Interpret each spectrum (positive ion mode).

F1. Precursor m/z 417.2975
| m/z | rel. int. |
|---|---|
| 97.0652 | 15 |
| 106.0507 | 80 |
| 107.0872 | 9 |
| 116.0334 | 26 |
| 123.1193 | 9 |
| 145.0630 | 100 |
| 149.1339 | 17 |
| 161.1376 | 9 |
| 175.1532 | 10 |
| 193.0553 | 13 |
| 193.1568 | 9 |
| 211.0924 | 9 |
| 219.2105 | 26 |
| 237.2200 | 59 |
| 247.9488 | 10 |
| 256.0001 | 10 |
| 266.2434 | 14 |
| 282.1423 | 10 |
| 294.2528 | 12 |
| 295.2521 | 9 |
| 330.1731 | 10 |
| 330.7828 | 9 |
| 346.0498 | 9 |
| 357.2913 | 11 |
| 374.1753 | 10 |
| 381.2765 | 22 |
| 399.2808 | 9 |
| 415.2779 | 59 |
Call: Best ion formula, uncertain: C21H41N2O6+. This scan alone may not settle the call. Retention 6.1 min.

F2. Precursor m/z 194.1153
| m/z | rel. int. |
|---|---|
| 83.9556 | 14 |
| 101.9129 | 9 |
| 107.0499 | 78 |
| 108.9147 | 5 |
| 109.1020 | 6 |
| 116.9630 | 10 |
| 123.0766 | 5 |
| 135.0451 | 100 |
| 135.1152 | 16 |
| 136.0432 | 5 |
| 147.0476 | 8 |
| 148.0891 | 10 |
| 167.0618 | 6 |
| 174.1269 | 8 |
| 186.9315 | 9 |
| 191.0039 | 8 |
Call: By mass alone: 109.1020 C8H13+. Retention 6.1 min.

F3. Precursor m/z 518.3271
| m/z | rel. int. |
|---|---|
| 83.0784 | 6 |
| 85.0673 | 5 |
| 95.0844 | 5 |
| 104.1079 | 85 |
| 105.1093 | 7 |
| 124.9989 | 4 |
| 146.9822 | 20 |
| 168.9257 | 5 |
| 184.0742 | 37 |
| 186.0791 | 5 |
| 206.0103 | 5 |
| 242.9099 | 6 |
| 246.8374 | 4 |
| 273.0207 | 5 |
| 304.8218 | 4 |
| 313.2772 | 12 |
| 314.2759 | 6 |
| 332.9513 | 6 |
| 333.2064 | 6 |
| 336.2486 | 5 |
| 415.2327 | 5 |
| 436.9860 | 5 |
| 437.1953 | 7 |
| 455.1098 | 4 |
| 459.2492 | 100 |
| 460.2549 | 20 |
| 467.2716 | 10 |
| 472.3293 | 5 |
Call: Best ion formula, uncertain: C26H49NO7P+. This scan alone may not settle the call. Retention 6.2 min.

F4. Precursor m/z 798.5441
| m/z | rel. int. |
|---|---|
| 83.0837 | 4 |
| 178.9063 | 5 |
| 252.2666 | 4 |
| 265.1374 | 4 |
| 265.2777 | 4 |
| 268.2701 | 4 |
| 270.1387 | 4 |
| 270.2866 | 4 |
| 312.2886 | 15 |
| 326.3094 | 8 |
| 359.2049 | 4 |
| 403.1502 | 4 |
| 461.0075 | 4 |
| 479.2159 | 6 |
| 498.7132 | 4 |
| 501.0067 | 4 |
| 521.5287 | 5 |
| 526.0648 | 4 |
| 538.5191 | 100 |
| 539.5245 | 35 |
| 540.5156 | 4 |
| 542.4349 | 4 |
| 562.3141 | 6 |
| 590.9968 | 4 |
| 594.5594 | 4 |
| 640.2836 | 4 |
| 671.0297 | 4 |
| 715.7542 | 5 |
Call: Best ion formula, uncertain: C40H81NO12P+. This scan alone may not settle the call. (p = 0.68). Retention 5.7 min.
Annotated peaks: 521.5287 = C35H69O2+; 538.5191 = C34H68NO3+

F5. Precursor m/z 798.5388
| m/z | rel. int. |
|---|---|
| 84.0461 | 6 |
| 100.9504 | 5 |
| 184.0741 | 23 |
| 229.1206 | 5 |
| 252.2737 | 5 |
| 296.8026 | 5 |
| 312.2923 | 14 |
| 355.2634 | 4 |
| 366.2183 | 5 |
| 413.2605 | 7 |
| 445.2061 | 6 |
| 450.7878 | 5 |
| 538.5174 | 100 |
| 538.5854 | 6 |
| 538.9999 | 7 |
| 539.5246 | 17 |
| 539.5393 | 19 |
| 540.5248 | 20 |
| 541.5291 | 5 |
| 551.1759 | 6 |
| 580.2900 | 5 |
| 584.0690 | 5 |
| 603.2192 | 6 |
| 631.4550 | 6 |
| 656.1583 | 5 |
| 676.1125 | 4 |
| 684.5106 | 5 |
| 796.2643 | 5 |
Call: Tentatively the lipid SHexCer 34:0;O3 (C40H79NO12S, [M+H]+). (p = 0.58). Retention 5.7 min.
Annotated peaks: 184.0741 = C9H12O4+•; 312.2923 = C19H38NO2+; 355.2634 = C24H35O2+; 413.2605 = C19H41O7S+; 539.5246 = C35H71OS+; 539.5393 = C35H71O3+

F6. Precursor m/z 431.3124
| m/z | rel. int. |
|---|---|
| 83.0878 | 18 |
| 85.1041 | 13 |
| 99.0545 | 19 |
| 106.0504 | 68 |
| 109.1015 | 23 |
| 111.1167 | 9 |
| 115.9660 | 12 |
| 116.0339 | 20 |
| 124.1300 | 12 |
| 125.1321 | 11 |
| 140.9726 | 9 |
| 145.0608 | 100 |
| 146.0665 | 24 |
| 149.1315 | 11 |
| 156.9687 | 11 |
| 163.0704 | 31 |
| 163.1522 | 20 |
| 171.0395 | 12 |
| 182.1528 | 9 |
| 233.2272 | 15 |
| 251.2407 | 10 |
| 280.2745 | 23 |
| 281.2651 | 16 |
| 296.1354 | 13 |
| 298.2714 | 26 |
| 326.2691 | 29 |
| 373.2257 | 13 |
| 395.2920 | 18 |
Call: Best ion formula, uncertain: C22H43N2O6+. (p = 0.62). Retention 6.3 min.
Annotated peaks: 106.0504 = C3H8NO3+; 109.1015 = C8H13+; 111.1167 = C8H15+; 116.0339 = C4H6NO3+; 125.1321 = C9H17+; 145.0608 = C5H9N2O3+; 233.2272 = C17H29+; 326.2691 = C19H36NO3+; 395.2920 = C22H39N2O4+

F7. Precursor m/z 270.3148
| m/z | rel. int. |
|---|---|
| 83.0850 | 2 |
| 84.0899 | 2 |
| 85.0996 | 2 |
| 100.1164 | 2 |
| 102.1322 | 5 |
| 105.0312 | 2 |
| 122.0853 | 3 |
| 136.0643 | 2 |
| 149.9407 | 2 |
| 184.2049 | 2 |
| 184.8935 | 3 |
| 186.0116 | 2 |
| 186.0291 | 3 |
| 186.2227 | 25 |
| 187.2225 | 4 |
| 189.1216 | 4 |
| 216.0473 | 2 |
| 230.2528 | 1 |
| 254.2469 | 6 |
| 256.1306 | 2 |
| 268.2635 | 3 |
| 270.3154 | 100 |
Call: Composition C18H40N+; not identified further. Retention 6.9 min.

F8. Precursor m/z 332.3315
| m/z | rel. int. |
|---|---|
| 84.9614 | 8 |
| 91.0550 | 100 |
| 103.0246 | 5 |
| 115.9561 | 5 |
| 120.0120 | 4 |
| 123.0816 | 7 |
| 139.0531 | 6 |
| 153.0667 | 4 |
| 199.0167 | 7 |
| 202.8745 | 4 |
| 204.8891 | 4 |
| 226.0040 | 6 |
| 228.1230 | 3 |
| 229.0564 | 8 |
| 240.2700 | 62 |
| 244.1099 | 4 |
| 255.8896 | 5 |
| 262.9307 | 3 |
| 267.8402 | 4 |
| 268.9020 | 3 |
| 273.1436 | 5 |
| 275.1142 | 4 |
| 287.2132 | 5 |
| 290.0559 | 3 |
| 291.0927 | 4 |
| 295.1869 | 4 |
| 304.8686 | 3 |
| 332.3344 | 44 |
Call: [M]+ of C23H42N; a weak lead is Benzyl-dimethyl-tetradecylammonium, CCCCCCCCCCCCCC[N+](C)(C)Cc1ccccc1 or something close to it. Likely class: Benzene and substituted derivatives. (p = 0.56). Retention 6.2 min.
Annotated peaks: 91.0550 = C7H7+; 240.2700 = C16H34N+; 332.3344 = C23H42N+ (precursor)
Possible structures (probability): 0.56 Benzyl-dimethyl-tetradecylammonium, CCCCCCCCCCCCCC[N+](C)(C)Cc1ccccc1 as [M]+; 0.05 Piptamine(antibiotic), CCCCCCCCCCCCCCCN(C)Cc1ccccc1 as [M+H]+; 0.05 N-benzylhexadecan-1-amine, CCCCCCCCCCCCCCCCNCc1ccccc1 as [M+H]+; 0.34 something else

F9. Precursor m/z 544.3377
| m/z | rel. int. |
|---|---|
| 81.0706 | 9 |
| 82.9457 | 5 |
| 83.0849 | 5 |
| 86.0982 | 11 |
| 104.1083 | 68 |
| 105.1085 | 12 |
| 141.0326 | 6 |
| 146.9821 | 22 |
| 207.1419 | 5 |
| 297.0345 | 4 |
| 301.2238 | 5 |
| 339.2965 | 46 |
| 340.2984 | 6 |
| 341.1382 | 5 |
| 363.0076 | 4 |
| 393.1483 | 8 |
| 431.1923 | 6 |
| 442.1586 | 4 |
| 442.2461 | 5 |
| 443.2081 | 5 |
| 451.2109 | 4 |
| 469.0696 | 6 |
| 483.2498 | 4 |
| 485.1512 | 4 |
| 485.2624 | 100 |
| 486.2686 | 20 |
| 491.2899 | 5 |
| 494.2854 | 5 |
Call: Composition C26H52NNaO7P+; not identified further. This scan alone may not settle the call. Retention 6.3 min.

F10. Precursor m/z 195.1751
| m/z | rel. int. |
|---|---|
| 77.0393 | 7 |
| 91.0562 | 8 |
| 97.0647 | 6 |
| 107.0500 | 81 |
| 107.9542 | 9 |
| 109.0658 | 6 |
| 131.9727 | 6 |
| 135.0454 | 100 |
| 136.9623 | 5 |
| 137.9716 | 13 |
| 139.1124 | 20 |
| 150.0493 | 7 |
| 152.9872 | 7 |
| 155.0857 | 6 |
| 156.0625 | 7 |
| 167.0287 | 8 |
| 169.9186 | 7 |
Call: Likely formula C13H22O ([M+H]+, ion C13H23O+). Some main peaks are unassigned, so the spectrum may be mixed. Retention 6.2 min.

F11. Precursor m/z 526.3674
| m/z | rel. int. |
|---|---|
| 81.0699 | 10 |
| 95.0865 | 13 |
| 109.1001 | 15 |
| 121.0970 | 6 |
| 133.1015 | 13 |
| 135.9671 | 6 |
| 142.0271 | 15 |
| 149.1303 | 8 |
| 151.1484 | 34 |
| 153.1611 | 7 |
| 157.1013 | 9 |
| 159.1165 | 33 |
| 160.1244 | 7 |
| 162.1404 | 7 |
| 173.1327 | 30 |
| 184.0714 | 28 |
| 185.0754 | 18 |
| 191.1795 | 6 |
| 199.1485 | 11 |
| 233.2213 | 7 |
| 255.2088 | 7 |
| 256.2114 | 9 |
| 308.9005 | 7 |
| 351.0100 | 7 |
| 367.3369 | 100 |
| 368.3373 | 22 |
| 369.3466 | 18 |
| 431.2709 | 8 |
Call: By mass alone: 173.1327 C13H17+, 157.1013 C12H13+, 151.1484 C11H19+, 133.1015 C10H13+, 121.0970 C4H13N2O2+, 95.0865 C7H11+, 81.0699 C6H9+. Retention 6.3 min.

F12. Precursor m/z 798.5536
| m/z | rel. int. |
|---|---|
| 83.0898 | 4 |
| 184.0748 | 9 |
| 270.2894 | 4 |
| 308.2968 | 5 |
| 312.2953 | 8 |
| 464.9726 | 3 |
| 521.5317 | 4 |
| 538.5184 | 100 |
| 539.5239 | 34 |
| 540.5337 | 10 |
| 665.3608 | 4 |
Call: Best ion formula, uncertain: C40H81NO12P+. This scan alone may not settle the call. Retention 6.1 min.

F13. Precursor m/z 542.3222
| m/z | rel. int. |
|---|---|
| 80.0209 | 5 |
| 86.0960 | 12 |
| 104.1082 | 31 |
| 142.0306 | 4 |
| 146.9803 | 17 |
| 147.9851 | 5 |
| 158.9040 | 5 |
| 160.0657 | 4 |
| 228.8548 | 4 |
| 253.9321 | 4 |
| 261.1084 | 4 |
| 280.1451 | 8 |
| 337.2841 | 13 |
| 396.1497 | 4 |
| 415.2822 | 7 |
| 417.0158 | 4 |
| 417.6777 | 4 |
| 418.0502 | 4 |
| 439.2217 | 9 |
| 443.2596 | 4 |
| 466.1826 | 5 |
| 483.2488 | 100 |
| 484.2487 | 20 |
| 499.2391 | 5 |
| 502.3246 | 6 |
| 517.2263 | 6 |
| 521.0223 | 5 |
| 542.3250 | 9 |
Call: Tentatively the lipid LPC 18:2 (C26H50NO7P, [M+Na]+). (p = 0.53). Retention 6.1 min.
Annotated peaks: 86.0960 = C5H12N+; 104.1082 = C5H14NO+; 439.2217 = C21H37NaO6P+; 443.2596 = C23H40O6P+; 483.2488 = C23H41NaO7P+; 484.2487 = C22H40NNaO7P+; 542.3250 = C26H50NNaO7P+ (precursor)

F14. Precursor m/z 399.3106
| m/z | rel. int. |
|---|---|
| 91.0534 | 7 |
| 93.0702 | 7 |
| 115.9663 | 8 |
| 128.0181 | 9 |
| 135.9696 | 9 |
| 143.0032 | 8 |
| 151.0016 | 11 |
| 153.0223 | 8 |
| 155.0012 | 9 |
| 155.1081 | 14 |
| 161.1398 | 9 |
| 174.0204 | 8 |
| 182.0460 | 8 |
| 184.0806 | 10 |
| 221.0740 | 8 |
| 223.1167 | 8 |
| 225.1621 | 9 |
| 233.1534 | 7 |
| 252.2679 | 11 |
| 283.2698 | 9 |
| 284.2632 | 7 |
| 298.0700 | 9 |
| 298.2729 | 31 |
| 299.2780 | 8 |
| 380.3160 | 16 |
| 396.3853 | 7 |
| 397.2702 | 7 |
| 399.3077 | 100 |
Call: By mass alone: 161.1398 C6H17N4O+, 155.1081 C9H15O2+, 93.0702 C7H9+. Retention 6.9 min.

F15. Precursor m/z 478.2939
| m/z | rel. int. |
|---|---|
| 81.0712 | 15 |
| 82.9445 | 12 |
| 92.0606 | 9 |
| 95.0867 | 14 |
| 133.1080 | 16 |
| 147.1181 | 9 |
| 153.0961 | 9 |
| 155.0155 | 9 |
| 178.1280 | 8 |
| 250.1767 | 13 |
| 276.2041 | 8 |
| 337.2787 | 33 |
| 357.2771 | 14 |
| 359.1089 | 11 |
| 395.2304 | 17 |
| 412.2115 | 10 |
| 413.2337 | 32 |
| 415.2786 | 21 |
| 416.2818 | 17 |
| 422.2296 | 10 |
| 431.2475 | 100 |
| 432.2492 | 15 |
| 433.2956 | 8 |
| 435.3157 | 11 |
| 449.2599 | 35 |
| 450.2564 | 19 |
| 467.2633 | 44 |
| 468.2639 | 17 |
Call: Tentatively the lipid LPE 18:2 (C23H44NO7P, [M+H]+). Retention 6.0 min.

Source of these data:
Sample origin: Bacteroides dorei
Mass spectrometer: maXis
Time: 72 h anaerobic incubation
Medium: fecal culture medium with bile salts
Strain: Bacteroides dorei CL03T12C01
Method: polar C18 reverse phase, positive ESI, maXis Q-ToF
Extract: methanol
Material: bacterial culture
Study: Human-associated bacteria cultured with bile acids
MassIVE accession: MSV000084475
